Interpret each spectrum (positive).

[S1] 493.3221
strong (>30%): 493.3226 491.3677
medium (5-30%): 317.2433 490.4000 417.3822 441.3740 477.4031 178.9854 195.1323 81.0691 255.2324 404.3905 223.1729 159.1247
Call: By mass alone: 81.0691 C6H9+. Observed at 337 s.

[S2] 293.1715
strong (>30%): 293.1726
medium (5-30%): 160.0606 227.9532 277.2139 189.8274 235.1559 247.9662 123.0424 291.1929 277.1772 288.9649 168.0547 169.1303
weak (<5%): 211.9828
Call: Unassigned. Observed at 233 s.

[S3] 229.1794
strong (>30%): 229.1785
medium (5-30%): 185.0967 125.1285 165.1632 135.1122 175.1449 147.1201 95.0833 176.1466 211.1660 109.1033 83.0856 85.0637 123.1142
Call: Ion C13H25O3+, likely [M+H]+ of C13H24O3; structure open. Observed at 229 s.

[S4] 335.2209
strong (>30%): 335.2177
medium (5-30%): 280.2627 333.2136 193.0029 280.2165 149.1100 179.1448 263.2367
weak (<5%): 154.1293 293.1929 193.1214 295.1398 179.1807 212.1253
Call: Ion formula probably C18H32NaO4+. A better scan would help confirm this. Observed at 273 s.

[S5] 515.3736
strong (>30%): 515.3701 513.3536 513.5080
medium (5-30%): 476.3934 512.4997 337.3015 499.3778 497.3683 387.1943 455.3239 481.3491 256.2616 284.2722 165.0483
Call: Ion formula probably C32H51O5+. Observed at 310 s.

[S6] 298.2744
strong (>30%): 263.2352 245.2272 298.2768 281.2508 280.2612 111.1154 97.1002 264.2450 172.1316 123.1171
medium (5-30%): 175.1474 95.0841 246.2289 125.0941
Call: By mass alone: 123.1171 C9H15+, 97.1002 C7H13+. Observed at 276 s.

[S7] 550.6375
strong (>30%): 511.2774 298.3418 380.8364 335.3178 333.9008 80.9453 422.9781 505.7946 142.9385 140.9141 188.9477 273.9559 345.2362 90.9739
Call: Likely inorganic or metal-containing ion. Observed at 440 s.

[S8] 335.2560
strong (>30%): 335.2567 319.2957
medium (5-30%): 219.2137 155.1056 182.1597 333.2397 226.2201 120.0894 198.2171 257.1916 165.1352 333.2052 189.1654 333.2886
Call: Unassigned. Observed at 298 s.

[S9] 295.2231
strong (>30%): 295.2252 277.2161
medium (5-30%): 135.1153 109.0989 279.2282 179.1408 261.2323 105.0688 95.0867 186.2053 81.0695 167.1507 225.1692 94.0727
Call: By mass alone: 81.0695 C6H9+. Observed at 261 s.

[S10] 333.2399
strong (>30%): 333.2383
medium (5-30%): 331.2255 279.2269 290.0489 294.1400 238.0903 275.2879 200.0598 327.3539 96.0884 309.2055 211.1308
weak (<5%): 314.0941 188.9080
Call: Ion formula probably C19H34NaO3+. Another ion of the same compound would help confirm this. Observed at 291 s.

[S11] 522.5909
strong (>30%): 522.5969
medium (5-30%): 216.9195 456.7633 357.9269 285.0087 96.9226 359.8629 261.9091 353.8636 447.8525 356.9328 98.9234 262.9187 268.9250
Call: Likely inorganic or metal-containing ion. Observed at 441 s.

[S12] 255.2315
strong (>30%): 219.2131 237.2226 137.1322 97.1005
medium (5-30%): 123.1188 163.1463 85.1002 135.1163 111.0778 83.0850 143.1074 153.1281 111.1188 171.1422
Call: The ion is C16H31O2+. Observed at 261 s.

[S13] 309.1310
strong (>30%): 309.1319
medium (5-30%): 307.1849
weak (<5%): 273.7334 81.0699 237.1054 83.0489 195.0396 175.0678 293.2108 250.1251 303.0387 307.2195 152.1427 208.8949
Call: By mass alone: 83.0489 C5H7O+, 81.0699 C6H9+. Observed at 226 s.

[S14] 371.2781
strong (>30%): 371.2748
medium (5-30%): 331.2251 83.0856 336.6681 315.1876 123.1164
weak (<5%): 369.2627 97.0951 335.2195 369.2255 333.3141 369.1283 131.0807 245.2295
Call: By mass alone: 131.0807 C5H11N2O2+, 123.1164 C9H15+, 83.0856 C6H11+. Observed at 281 s.

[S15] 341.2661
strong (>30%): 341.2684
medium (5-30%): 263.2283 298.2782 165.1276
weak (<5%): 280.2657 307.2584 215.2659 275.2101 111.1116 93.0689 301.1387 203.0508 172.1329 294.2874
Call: By mass alone: 93.0689 C7H9+. Observed at 296 s.

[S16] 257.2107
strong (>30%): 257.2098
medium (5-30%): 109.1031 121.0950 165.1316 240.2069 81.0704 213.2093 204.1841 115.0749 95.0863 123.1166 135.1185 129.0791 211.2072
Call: Ion formula probably C15H29O3+. Observed at 253 s.

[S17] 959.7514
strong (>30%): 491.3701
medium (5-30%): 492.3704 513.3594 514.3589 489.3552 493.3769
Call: Ion formula probably C56H104NaO10+. Observed at 326 s.
Peak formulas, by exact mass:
- 513.3594 C25H53O10+

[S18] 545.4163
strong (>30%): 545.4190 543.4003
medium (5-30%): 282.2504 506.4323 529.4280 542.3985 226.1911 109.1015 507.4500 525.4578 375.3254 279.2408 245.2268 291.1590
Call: By mass alone: 109.1015 C8H13+. Observed at 336 s.

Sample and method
Species: Homo sapiens
Mass spectrometer: maXis
Preparation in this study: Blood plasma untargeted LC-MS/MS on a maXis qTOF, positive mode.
Run details: method: LC-MS/MS positive mode maXis; clinical group: after antibiotics; time: 480 min after dosing; material: blood plasma; treatment: probe drugs (omeprazole, dextromethorphan, caffeine, midazolam)
Project: INN - Drug Metabolism Blood
